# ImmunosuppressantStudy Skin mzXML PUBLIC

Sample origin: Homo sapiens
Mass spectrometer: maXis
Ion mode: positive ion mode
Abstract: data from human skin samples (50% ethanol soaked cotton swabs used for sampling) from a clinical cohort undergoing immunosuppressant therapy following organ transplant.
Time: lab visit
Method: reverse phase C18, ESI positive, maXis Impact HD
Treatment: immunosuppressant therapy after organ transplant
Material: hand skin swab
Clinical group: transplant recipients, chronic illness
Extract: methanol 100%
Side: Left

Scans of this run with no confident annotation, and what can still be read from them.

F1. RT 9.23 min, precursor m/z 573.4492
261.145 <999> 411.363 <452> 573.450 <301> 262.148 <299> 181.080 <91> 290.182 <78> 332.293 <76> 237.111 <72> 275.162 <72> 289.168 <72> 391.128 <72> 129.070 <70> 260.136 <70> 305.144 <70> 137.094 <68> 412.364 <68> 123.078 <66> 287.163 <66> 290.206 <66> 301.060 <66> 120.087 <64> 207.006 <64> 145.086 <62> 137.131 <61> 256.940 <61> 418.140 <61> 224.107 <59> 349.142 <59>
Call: Best ion formula, uncertain: C36H61O5+. This scan alone may not settle the call. Some main peaks are unassigned, so the spectrum may be mixed.

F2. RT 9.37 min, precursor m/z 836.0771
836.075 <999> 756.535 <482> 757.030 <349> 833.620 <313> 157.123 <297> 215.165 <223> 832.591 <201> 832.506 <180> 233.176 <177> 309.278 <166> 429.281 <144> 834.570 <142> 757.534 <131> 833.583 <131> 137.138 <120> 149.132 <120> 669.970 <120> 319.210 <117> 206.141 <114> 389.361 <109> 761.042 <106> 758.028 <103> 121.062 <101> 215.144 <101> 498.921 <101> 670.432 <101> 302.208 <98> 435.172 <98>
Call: Precursor loses C6H6 to 758.028. By mass alone: 157.123 C9H17O2+, 149.132 C11H17+.

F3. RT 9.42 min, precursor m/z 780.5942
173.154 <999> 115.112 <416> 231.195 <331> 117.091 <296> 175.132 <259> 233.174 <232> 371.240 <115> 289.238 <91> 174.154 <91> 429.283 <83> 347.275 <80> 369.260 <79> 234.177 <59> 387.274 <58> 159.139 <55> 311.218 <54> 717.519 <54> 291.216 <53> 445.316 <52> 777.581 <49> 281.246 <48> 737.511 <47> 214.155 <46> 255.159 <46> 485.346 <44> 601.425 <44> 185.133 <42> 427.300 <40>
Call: By mass alone: 159.139 C9H19O2+, 115.112 C7H15O+.

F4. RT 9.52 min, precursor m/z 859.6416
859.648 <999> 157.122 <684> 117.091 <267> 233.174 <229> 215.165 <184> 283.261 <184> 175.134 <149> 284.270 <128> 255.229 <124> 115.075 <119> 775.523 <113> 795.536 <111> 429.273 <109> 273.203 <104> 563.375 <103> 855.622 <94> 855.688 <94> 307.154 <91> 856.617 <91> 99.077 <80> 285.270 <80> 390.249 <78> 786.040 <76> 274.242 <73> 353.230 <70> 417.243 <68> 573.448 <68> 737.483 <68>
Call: Best ion formula, uncertain: C46H92NaO12+. Another ion of the same compound would help confirm this. Estimated probability 0.60.
Peaks: m/z 859.648 C46H92NaO12+ precursor; m/z 563.375 C27H56NaO10+; m/z 233.174 C12H25O4+; m/z 215.165 C12H23O3+; m/z 175.134 C9H19O3+; m/z 157.122 C9H17O2+; m/z 117.091 C6H13O2+; m/z 115.075 C6H11O2+

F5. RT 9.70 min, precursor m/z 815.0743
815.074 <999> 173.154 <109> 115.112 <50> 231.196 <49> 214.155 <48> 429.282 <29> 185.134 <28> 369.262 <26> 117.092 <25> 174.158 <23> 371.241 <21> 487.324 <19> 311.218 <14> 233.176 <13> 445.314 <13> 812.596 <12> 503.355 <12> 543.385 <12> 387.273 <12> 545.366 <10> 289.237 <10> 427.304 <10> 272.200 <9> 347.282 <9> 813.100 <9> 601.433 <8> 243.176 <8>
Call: By mass alone: 117.092 C6H13O2+, 115.112 C7H15O+.
